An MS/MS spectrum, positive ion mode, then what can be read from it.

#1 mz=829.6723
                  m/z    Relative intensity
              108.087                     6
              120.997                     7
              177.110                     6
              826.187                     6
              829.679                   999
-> Ion formula probably C48H93O10+. Another ion of the same compound would help confirm this. RT = 173 s

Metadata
Organism: Antarctic bacteria
Acquired on: Agilent QTOF
Preparation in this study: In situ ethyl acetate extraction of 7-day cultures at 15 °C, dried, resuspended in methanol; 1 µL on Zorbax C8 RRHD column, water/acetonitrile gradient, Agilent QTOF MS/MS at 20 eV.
Run details: treatment: sodium nitroprusside (SNP); medium: YES
Dataset: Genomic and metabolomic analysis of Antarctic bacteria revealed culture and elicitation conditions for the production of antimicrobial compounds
Tags: Metabolome, Antarctic, Bacteria
